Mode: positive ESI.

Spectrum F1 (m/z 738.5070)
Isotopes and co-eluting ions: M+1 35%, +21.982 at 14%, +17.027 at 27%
{184.0731, 100} (C5H15NO4P+)
{191.6599, 4}
{191.9974, 3}
{192.6098, 4}
{221.5899, 4}
{362.9489, 4}
Call: Tentative composition C41H73NO8P+. tR 407 s. Energy setting: 30.

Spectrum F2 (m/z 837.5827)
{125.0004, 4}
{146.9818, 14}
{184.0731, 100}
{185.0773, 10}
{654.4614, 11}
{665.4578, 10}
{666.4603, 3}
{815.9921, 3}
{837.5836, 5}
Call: Tentative composition C47H83NO9P+. The spectrum may be mixed. tR 406 s. Energy setting: 30.

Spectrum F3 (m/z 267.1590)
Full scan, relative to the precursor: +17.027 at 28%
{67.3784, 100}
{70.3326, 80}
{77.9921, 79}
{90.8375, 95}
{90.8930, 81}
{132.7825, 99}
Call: Ion formula C15H23O4+; adduct and structure open. This scan alone may not settle the call. Some main peaks are unassigned, so the spectrum may be mixed. tR 406 s. Energy setting: 30.

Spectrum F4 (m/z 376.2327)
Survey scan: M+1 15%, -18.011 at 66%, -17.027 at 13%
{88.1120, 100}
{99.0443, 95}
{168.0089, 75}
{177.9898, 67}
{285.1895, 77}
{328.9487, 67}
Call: Tentative composition C18H34NO7+. This scan alone may not settle the call. tR 409 s. Energy setting: 30.

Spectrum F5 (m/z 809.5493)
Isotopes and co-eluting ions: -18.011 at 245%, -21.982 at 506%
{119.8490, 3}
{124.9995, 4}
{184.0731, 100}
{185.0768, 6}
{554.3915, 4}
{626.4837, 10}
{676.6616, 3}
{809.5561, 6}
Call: Tentative composition C45H79NO9P+. tR 408 s. Energy setting: 30.

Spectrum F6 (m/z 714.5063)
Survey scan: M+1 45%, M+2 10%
{184.0731, 100} (C5H15NO4P+)
Call: C39H73NO8P+; most likely C39H72NO8P as [M+H]+. No structure assigned. Class: Glycerophospholipids. tR 407 s. Energy setting: 30.

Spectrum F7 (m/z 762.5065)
{91.0537, 6} (C7H7+)
{161.1328, 8} (C12H17+)
{170.0581, 20} (C4H13NO4P+)
{184.0733, 100} (C5H15NO4P+)
{334.9645, 7}
{365.7339, 6}
{593.4548, 35} (C39H61O4+)
Call: [M+H]+ of C43H72NO8P; a weak lead is CCC=CCC=CCC=CCC=CCCCCC(=O)OCC(COP(=O)(O)OCCN(C)C)OC(=O)CCCCCCCC=CCC=CCC=CCC or something close to it. Class: Glycerophospholipids. The spectrum may be mixed. tR 406 s. Energy setting: 30.

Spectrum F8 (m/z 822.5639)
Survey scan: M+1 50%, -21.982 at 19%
{86.0963, 3}
{184.0732, 100} (C5H15NO4P+)
Call: C46H81NO9P+; most likely C46H80NO9P as [M+H]+. No structure assigned. Class: Glycerophospholipids. tR 406 s. Energy setting: 30.

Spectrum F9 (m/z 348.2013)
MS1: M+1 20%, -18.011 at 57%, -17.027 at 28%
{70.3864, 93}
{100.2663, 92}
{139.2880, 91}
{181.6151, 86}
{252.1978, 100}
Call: Tentative composition C16H30NO7+. Another ion of the same compound would help confirm this. Some main peaks are unassigned, so the spectrum may be mixed. tR 405 s. Energy setting: 30.

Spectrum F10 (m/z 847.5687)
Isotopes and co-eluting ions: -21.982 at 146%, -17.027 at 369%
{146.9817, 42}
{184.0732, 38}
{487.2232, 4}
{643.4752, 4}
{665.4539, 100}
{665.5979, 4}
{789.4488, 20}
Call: Probably PC 40:8;O, C48H80NO9P, as [M+H]+. The selected precursor is its M+1 isotope peak. tR 405 s. Energy setting: 30.

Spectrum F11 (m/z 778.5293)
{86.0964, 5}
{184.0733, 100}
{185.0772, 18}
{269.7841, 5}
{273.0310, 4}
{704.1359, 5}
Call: Tentative composition C44H75NO8P+. The selected precursor is its M+2 isotope peak. The spectrum may be mixed. tR 407 s. Energy setting: 30.

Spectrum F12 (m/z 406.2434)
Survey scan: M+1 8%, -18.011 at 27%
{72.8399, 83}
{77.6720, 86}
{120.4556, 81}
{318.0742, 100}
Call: Tentative composition C19H36NO8+. This scan alone may not settle the call. Some main peaks are unassigned, so the spectrum may be mixed. tR 408 s. Energy setting: 30.

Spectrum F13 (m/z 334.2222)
{64.0947, 47}
{97.0646, 74} (C6H9O+)
{101.0602, 75} (C5H9O2+)
{113.0592, 100} (C6H9O2+)
Call: Tentative composition C16H32NO6+. The spectrum may be mixed. tR 406 s. Energy setting: 30.

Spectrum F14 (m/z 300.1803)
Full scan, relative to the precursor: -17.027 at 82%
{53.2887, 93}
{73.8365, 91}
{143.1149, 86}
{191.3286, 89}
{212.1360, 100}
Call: Tentative composition C15H26NO5+. This scan alone may not settle the call. Some main peaks are unassigned, so the spectrum may be mixed. tR 407 s. Energy setting: 30.

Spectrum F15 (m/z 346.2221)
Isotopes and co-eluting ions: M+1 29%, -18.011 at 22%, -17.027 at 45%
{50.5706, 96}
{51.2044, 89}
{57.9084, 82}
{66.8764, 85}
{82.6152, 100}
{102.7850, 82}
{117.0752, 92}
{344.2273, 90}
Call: Tentative composition C17H32NO6+. This scan alone may not settle the call. Some main peaks are unassigned, so the spectrum may be mixed. tR 409 s. Energy setting: 30.

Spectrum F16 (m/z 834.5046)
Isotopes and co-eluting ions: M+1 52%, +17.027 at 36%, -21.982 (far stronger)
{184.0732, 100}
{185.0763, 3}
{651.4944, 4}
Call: Probably PC 36:5;O, C44H78NO9P, as [M+K]+. Another ion of the same compound would help confirm this. tR 408 s. Energy setting: 30.

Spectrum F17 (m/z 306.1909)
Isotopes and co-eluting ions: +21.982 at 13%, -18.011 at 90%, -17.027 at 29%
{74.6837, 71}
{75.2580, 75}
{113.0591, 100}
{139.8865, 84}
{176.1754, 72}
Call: Tentative composition C14H28NO6+. Some main peaks are unassigned, so the spectrum may be mixed. tR 408 s. Energy setting: 30.

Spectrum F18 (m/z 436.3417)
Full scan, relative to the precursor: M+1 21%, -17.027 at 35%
{118.1902, 41}
{132.3994, 44}
{149.0233, 100} (C8H5O3+)
Call: C26H46NO4+; most likely C26H42O4 as [M+NH4]+. No structure assigned. Class: Benzene and substituted derivatives. This scan alone may not settle the call. tR 409 s. Energy setting: 30.

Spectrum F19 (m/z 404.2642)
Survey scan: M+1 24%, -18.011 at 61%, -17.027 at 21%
{71.0740, 53}
{88.1118, 100} (C5H14N+)
{144.0047, 45} (C5H4O5+•)
{149.8324, 47}
{154.0110, 48}
Call: Tentative composition C20H38NO7+. This scan alone may not settle the call. tR 406 s. Energy setting: 30.

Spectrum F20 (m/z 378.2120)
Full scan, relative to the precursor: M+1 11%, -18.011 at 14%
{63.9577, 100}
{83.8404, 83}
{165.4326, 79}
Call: Tentative composition C17H32NO8+. This scan alone may not settle the call. Some main peaks are unassigned, so the spectrum may be mixed. tR 407 s. Energy setting: 30.

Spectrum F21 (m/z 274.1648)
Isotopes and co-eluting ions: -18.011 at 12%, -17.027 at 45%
{181.0487, 47}
{193.1229, 100}
{211.1351, 49}
{221.1167, 97} (C13H17O3+ (loss of 2 H2O + NH3))
{239.1281, 90} (C13H19O4+ (loss of H2O + NH3))
{257.1385, 65} (C13H21O5+ (loss of NH3))
Call: C13H24NO5+; most likely C13H20O5 as [M+NH4]+. No structure assigned. tR 409 s. Energy setting: 30.

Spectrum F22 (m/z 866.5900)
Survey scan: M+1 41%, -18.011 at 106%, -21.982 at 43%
{111.1716, 4}
{173.1481, 3}
{184.0730, 100} (C5H15NO4P+)
{209.3244, 4}
{560.6426, 3}
Call: Ion formula C48H85NO10P+; adduct and structure open. Class: Glycerophospholipids. tR 406 s. Energy setting: 30.

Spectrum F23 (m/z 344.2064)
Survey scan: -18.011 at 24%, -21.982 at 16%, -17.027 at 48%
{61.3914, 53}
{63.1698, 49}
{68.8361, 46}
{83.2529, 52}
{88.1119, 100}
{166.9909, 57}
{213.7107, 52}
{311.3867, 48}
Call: Tentative composition C17H30NO6+. Another ion of the same compound would help confirm this. Some main peaks are unassigned, so the spectrum may be mixed. tR 406 s. Energy setting: 30.

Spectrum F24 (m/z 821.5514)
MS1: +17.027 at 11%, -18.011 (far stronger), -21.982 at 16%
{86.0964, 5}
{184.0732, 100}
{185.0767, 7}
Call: A weak lead: PC 38:7;O, C46H78NO9P, [M+H]+. The selected precursor is its M+1 isotope peak. tR 409 s. Energy setting: 30.

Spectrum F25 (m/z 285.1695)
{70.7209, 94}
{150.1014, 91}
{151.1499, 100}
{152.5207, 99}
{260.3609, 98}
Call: Tentative composition C15H25O5+. Another ion of the same compound would help confirm this. Some main peaks are unassigned, so the spectrum may be mixed. The spectrum may be mixed. tR 408 s. Energy setting: 30.

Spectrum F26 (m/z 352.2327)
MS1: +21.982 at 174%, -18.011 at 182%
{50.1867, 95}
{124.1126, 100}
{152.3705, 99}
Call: Ion formula C16H34NO7+; adduct and structure open. Another ion of the same compound would help confirm this. Some main peaks are unassigned, so the spectrum may be mixed. tR 408 s. Energy setting: 30.

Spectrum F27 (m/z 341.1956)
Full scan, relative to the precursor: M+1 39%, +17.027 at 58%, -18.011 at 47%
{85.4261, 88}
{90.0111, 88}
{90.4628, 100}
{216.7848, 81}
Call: Tentative composition C18H29O6+. Another ion of the same compound would help confirm this. Some main peaks are unassigned, so the spectrum may be mixed. tR 408 s. Energy setting: 30.

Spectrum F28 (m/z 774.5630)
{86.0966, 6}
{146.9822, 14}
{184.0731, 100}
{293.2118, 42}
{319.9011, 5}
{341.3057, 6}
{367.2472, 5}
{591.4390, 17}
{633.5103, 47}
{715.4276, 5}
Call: C42H81NO9P+; most likely C42H80NO9P as [M+H]+. No structure assigned. The spectrum may be mixed. tR 406 s. Energy setting: 30.

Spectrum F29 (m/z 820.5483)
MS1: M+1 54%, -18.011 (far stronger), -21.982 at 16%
{86.0961, 4} (C5H12N+)
{184.0731, 100} (C5H15NO4P+)
{820.5464, 4} (C46H79NO9P+ precursor)
Call: Probably PC 38:7;O, C46H78NO9P, as [M+H]+. tR 407 s. Energy setting: 30.

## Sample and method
Species: Caenorhabditis elegans
MS platform: Thermo Orbitrap ID-X Tribrid
Medium: NGM plates with OP50, 51 mM NaCl
Material: whole worms (day 1 adults)
Genotype: wild type
Time: day 1 adult
Method: positive mode lipidomics, C18
Sample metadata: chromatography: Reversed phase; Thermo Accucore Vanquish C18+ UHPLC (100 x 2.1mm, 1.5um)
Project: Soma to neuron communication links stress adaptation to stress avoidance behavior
